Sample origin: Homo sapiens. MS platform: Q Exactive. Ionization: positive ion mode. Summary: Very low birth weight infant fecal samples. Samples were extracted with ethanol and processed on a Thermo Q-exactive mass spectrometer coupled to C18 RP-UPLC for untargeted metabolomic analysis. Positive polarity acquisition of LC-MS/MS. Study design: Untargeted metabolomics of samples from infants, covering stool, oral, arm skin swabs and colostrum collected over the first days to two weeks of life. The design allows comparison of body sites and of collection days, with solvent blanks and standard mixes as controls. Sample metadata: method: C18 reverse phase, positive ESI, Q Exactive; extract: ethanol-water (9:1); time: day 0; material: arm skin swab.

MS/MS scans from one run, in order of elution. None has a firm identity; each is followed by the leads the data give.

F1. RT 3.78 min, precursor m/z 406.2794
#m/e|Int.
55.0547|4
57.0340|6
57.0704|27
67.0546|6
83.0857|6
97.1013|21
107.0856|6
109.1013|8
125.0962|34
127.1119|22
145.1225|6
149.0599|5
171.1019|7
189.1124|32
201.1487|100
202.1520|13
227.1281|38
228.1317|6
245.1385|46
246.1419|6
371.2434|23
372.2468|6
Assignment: Tentative composition C20H40NO7+.
Peaks: 55.0547 C4H7+; 57.0340 C3H5O+; 57.0704 C4H9+; 67.0546 C5H7+; 83.0857 C6H11+; 97.1013 C7H13+; 107.0856 C8H11+; 109.1013 C8H13+; 127.1119 C8H15O+; 145.1225 C8H17O2+; 149.0599 C9H9O2+; 171.1019 C9H15O3+; 189.1124 C9H17O4+; 201.1487 C11H21O3+; 245.1385 C12H21O5+; 371.2434 C20H35O6+

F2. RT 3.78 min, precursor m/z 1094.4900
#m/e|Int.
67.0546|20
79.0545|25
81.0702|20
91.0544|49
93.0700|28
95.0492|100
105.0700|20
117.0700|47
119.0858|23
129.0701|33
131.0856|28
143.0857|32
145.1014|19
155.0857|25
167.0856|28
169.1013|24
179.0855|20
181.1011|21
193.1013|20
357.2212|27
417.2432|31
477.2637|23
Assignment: Low-mass fragments fit 169.1013 C13H13+, 155.0857 C12H11+, 145.1014 C11H13+, 143.0857 C11H11+, 131.0856 C10H11+, 129.0701 C10H9+, 119.0858 C9H11+, 117.0700 C9H9+, 105.0700 C8H9+, 93.0700 C7H9+, 91.0544 C7H7+, 81.0702 C6H9+, 79.0545 C6H7+, 67.0546 C5H7+. Often a marker: 91.0544 (benzyl or tropylium); isomers are possible.

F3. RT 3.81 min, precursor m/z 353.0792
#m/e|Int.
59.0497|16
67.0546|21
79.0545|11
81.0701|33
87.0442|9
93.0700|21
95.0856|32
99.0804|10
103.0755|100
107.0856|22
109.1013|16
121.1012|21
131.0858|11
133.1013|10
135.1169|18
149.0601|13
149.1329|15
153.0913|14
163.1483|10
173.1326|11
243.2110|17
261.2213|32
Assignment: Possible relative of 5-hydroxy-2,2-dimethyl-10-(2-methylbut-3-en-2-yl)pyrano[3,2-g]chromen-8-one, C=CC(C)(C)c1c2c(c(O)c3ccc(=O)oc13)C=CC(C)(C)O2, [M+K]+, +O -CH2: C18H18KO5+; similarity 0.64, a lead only. Ranked ion formulas (unconfirmed): C15H17N2O6S+ (score 0.16, explains 86%). Low-mass fragments fit 173.1326 C13H17+, 149.1329 C11H17+, 135.1169 C10H15+, 133.1013 C10H13+, 131.0858 C10H11+, 109.1013 C8H13+, 107.0856 C8H11+, 95.0856 C7H11+, 93.0700 C7H9+, 87.0442 C4H7O2+, 81.0701 C6H9+, 79.0545 C6H7+, 67.0546 C5H7+, 59.0497 C3H7O+.

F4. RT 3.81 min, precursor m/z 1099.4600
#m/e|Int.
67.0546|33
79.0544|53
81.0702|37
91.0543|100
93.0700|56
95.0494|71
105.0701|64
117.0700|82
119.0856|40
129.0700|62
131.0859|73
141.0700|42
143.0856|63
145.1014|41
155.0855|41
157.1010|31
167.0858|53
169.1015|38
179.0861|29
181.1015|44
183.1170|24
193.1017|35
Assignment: Low-mass fragments fit 169.1015 C13H13+, 157.1010 C12H13+, 155.0855 C12H11+, 145.1014 C11H13+, 143.0856 C11H11+, 141.0700 C11H9+, 131.0859 C10H11+, 129.0700 C10H9+, 119.0856 C9H11+, 117.0700 C9H9+, 105.0701 C8H9+, 93.0700 C7H9+, 91.0543 C7H7+, 81.0702 C6H9+, 79.0544 C6H7+, 67.0546 C5H7+. Often a marker: 91.0543 (benzyl or tropylium); isomers are possible.

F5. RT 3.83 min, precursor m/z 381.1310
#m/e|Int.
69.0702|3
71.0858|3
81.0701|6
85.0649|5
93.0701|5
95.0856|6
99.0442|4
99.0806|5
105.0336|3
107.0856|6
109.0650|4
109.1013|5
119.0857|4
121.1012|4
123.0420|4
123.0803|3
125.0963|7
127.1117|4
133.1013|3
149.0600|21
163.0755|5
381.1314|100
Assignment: C20H22NaO6+; most likely C20H22O6 as [M+Na]+. No structure assigned.
Peaks: 69.0702 C5H9+; 71.0858 C5H11+; 81.0701 C6H9+; 85.0649 C5H9O+; 93.0701 C7H9+; 95.0856 C7H11+; 99.0442 C5H7O2+; 99.0806 C6H11O+; 105.0336 C7H5O+; 107.0856 C8H11+; 109.0650 C7H9O+; 109.1013 C8H13+; 119.0857 C9H11+; 123.0420 C5H8NaO2+; 127.1117 C8H15O+; 133.1013 C10H13+; 149.0600 C9H9O2+; 163.0755 C10H11O2+; 381.1314 C20H22NaO6+ (precursor)

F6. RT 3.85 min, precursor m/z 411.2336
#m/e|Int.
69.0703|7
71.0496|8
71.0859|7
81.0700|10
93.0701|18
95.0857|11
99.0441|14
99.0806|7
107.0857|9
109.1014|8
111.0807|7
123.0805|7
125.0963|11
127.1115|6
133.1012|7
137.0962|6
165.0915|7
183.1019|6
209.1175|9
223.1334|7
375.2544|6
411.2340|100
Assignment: C20H36NaO7+; most likely C20H36O7 as [M+Na]+. No structure assigned. A better scan would help confirm this.
Peaks: 69.0703 C5H9+; 71.0496 C4H7O+; 71.0859 C5H11+; 81.0700 C6H9+; 93.0701 C7H9+; 95.0857 C7H11+; 99.0441 C5H7O2+; 99.0806 C6H11O+; 107.0857 C8H11+; 109.1014 C8H13+; 111.0807 C7H11O+; 127.1115 C8H15O+; 133.1012 C10H13+; 137.0962 C9H13O+; 165.0915 C10H13O2+; 183.1019 C10H15O3+; 209.1175 C12H17O3+; 223.1334 C13H19O3+; 411.2340 C20H36NaO7+ (precursor)

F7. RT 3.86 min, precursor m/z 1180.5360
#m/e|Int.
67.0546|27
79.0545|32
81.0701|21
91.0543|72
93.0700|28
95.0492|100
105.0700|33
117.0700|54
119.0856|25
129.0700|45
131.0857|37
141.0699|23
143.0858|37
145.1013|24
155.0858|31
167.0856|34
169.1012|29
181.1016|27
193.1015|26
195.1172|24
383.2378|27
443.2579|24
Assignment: Low-mass fragments fit 169.1012 C13H13+, 155.0858 C12H11+, 145.1013 C11H13+, 143.0858 C11H11+, 141.0699 C11H9+, 131.0857 C10H11+, 129.0700 C10H9+, 119.0856 C9H11+, 117.0700 C9H9+, 105.0700 C8H9+, 93.0700 C7H9+, 91.0543 C7H7+, 81.0701 C6H9+, 79.0545 C6H7+, 67.0546 C5H7+. Often a marker: 91.0543 (benzyl or tropylium); isomers are possible.

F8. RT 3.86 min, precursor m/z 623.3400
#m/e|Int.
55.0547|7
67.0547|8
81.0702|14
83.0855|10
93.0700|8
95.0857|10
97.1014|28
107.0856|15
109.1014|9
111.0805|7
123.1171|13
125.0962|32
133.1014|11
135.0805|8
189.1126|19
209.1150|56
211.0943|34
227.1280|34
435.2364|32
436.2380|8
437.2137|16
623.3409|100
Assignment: C31H52NaO11+; most likely C31H52O11 as [M+Na]+. No structure assigned.
Peaks: 55.0547 C4H7+; 67.0547 C5H7+; 81.0702 C6H9+; 83.0855 C6H11+; 93.0700 C7H9+; 95.0857 C7H11+; 97.1014 C7H13+; 107.0856 C8H11+; 109.1014 C8H13+; 111.0805 C7H11O+; 123.1171 C9H15+; 133.1014 C10H13+; 135.0805 C9H11O+; 189.1126 C9H17O4+; 209.1150 C10H18NaO3+; 211.0943 C9H16NaO4+; 227.1280 C12H19O4+; 437.2137 C21H34NaO8+; 623.3409 C31H52NaO11+ (precursor)

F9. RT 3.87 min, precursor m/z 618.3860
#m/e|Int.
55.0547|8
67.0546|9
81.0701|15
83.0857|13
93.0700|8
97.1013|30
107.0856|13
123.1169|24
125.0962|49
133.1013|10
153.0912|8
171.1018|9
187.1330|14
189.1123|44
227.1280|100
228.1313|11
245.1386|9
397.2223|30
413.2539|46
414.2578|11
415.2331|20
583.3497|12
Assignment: Tentative composition C31H56NO11+.
Peaks: 55.0547 C4H7+; 67.0546 C5H7+; 81.0701 C6H9+; 83.0857 C6H11+; 93.0700 C7H9+; 97.1013 C7H13+; 107.0856 C8H11+; 123.1169 C9H15+; 133.1013 C10H13+; 153.0912 C9H13O2+; 171.1018 C9H15O3+; 187.1330 C10H19O3+; 189.1123 C9H17O4+; 227.1280 C12H19O4+; 245.1386 C12H21O5+; 397.2223 C21H33O7+; 413.2539 C22H37O7+; 415.2331 C21H35O8+; 583.3497 C31H51O10+

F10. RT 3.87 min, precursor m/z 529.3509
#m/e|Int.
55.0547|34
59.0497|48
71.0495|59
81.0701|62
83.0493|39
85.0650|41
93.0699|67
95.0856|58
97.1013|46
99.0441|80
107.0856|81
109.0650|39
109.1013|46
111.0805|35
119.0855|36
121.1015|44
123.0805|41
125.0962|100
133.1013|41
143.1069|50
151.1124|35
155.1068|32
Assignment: Tentative composition C32H49O6+.
Peaks: 55.0547 C4H7+; 59.0497 C3H7O+; 71.0495 C4H7O+; 81.0701 C6H9+; 83.0493 C5H7O+; 85.0650 C5H9O+; 93.0699 C7H9+; 95.0856 C7H11+; 97.1013 C7H13+; 99.0441 C5H7O2+; 107.0856 C8H11+; 109.0650 C7H9O+; 109.1013 C8H13+; 111.0805 C7H11O+; 119.0855 C9H11+; 133.1013 C10H13+; 143.1069 C8H15O2+; 151.1124 C10H15O+; 155.1068 C9H15O2+

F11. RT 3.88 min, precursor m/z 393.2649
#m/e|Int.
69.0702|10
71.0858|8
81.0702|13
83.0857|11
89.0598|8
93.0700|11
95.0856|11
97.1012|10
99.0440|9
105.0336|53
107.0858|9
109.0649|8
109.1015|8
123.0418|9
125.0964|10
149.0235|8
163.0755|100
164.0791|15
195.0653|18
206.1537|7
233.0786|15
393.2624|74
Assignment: Tentative composition C23H37O5+. A better scan would help confirm this.
Peaks: 69.0702 C5H9+; 71.0858 C5H11+; 81.0702 C6H9+; 83.0857 C6H11+; 93.0700 C7H9+; 95.0856 C7H11+; 97.1012 C7H13+; 99.0440 C5H7O2+; 105.0336 C7H5O+; 107.0858 C8H11+; 109.0649 C7H9O+; 109.1015 C8H13+; 149.0235 C8H5O3+; 163.0755 C10H11O2+; 195.0653 C10H11O4+; 393.2624 C23H37O5+ (precursor)

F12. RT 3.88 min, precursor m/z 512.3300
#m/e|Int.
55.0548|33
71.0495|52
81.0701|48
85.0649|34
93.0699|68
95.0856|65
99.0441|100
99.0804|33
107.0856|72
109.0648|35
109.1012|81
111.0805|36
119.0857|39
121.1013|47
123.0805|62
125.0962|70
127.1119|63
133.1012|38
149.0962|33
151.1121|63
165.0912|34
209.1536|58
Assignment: Low-mass fragments fit 133.1012 C10H13+, 119.0857 C9H11+, 109.1012 C8H13+, 107.0856 C8H11+, 95.0856 C7H11+, 93.0699 C7H9+, 81.0701 C6H9+, 55.0548 C4H7+.

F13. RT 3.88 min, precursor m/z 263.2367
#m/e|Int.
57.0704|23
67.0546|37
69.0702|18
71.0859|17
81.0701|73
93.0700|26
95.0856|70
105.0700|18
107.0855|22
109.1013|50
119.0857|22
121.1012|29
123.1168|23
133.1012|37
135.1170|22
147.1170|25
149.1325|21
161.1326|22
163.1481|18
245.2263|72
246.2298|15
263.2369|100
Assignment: The ion is C18H31O+.
Peaks: 57.0704 C4H9+; 67.0546 C5H7+; 69.0702 C5H9+; 71.0859 C5H11+; 81.0701 C6H9+; 93.0700 C7H9+; 95.0856 C7H11+; 105.0700 C8H9+; 107.0855 C8H11+; 109.1013 C8H13+; 119.0857 C9H11+; 123.1168 C9H15+; 133.1012 C10H13+; 135.1170 C10H15+; 147.1170 C11H15+; 149.1325 C11H17+; 161.1326 C12H17+; 163.1481 C12H19+; 245.2263 C18H29+; 263.2369 C18H31O+ (precursor)

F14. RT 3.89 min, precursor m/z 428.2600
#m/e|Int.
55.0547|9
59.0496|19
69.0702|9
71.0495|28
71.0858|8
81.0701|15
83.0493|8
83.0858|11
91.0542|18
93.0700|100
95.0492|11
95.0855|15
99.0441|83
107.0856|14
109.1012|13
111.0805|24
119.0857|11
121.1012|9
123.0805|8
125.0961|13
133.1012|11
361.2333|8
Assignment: Tentative composition C20H39NNaO7+. Another ion of the same compound would help confirm this.
Peaks: 55.0547 C4H7+; 59.0496 C3H7O+; 69.0702 C5H9+; 71.0495 C4H7O+; 71.0858 C5H11+; 81.0701 C6H9+; 83.0493 C5H7O+; 83.0858 C6H11+; 91.0542 C7H7+; 93.0700 C7H9+; 95.0492 C6H7O+; 95.0855 C7H11+; 99.0441 C5H7O2+; 107.0856 C8H11+; 109.1012 C8H13+; 111.0805 C7H11O+; 119.0857 C9H11+; 133.1012 C10H13+

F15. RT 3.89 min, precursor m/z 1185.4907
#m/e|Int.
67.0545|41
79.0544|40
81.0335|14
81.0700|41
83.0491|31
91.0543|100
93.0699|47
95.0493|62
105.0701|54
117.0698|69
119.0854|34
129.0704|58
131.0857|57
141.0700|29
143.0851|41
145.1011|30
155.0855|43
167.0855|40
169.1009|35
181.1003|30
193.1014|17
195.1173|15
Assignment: Low-mass fragments fit 169.1009 C13H13+, 155.0855 C12H11+, 145.1011 C11H13+, 143.0851 C11H11+, 141.0700 C11H9+, 131.0857 C10H11+, 129.0704 C10H9+, 119.0854 C9H11+, 117.0698 C9H9+, 105.0701 C8H9+, 93.0699 C7H9+, 91.0543 C7H7+, 81.0700 C6H9+, 79.0544 C6H7+, 67.0545 C5H7+. Often a marker: 91.0543 (benzyl or tropylium); isomers are possible.

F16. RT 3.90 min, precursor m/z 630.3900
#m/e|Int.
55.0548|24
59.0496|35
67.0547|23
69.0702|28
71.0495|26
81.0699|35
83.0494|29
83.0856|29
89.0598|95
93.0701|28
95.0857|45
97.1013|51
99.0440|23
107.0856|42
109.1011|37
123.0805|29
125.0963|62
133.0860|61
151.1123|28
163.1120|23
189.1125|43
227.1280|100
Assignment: Low-mass fragments fit 151.1123 C10H15O+, 109.1011 C8H13+, 107.0856 C8H11+, 97.1013 C7H13+, 95.0857 C7H11+, 93.0701 C7H9+, 89.0598 C4H9O2+, 83.0856 C6H11+, 81.0699 C6H9+, 69.0702 C5H9+, 67.0547 C5H7+, 59.0496 C3H7O+, 55.0548 C4H7+. Often a marker: 89.0598 (polyethylene glycol unit); isomers are possible.

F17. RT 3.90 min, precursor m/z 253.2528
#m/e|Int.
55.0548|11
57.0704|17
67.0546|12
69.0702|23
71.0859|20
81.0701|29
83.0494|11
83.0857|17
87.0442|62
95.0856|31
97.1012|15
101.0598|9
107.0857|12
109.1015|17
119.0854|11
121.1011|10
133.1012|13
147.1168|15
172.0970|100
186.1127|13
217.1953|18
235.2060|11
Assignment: The ion is C17H33O+. A better scan would help confirm this.

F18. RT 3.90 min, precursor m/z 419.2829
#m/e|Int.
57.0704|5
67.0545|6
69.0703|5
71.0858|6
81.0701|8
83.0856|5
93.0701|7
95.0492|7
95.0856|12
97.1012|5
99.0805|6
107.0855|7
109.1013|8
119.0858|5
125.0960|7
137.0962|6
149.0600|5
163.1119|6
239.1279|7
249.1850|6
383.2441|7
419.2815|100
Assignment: Low-mass fragments fit 119.0858 C9H11+, 109.1013 C8H13+, 107.0855 C8H11+, 97.1012 C7H13+, 95.0856 C7H11+, 93.0701 C7H9+, 83.0856 C6H11+, 81.0701 C6H9+, 71.0858 C5H11+, 69.0703 C5H9+, 67.0545 C5H7+, 57.0704 C4H9+.

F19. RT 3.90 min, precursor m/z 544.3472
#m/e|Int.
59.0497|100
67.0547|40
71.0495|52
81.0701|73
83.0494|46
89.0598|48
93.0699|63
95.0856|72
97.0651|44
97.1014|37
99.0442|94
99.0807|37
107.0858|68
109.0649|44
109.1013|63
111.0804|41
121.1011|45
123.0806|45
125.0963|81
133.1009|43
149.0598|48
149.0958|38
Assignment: C28H50NO9+; most likely C28H46O9 as [M+NH4]+. No structure assigned.
Peaks: 59.0497 C3H7O+; 67.0547 C5H7+; 71.0495 C4H7O+; 81.0701 C6H9+; 83.0494 C5H7O+; 89.0598 C4H9O2+; 93.0699 C7H9+; 95.0856 C7H11+; 97.0651 C6H9O+; 97.1014 C7H13+; 99.0442 C5H7O2+; 99.0807 C6H11O+; 107.0858 C8H11+; 109.0649 C7H9O+; 109.1013 C8H13+; 111.0804 C7H11O+; 133.1009 C10H13+; 149.0598 C9H9O2+; 149.0958 C10H13O+

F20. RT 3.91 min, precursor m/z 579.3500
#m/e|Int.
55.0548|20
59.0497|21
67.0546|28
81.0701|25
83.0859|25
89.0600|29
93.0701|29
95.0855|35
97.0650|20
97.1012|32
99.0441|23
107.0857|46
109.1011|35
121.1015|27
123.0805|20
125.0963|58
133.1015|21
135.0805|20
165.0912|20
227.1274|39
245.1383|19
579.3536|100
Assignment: Tentative composition C30H52NaO9+. Another ion of the same compound would help confirm this.
Peaks: 55.0548 C4H7+; 59.0497 C3H7O+; 67.0546 C5H7+; 81.0701 C6H9+; 83.0859 C6H11+; 89.0600 C4H9O2+; 93.0701 C7H9+; 95.0855 C7H11+; 97.0650 C6H9O+; 97.1012 C7H13+; 99.0441 C5H7O2+; 107.0857 C8H11+; 109.1011 C8H13+; 133.1015 C10H13+; 135.0805 C9H11O+; 165.0912 C10H13O2+; 227.1274 C12H19O4+; 245.1383 C12H21O5+; 579.3536 C30H52NaO9+ (precursor)

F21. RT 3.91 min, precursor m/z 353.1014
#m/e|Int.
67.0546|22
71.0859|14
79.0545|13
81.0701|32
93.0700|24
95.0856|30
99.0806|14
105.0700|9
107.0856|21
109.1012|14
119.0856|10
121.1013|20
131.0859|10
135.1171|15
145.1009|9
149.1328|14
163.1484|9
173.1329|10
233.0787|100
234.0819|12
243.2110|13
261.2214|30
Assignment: Tentative composition C18H18NaO6+.
Peaks: 67.0546 C5H7+; 71.0859 C5H11+; 79.0545 C6H7+; 81.0701 C6H9+; 93.0700 C7H9+; 95.0856 C7H11+; 99.0806 C6H11O+; 105.0700 C8H9+; 107.0856 C8H11+; 109.1012 C8H13+; 119.0856 C9H11+; 131.0859 C10H11+; 135.1171 C10H15+; 145.1009 C11H13+; 233.0787 C11H14NaO4+

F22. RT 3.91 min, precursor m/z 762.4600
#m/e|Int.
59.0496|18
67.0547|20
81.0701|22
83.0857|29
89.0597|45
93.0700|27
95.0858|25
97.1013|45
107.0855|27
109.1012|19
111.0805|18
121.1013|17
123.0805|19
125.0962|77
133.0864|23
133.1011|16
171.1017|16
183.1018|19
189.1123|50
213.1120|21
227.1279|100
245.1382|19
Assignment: Low-mass fragments fit 133.1011 C10H13+, 109.1012 C8H13+, 107.0855 C8H11+, 97.1013 C7H13+, 95.0858 C7H11+, 93.0700 C7H9+, 89.0597 C4H9O2+, 83.0857 C6H11+, 81.0701 C6H9+, 67.0547 C5H7+, 59.0496 C3H7O+. Often a marker: 89.0597 (polyethylene glycol unit); isomers are possible.
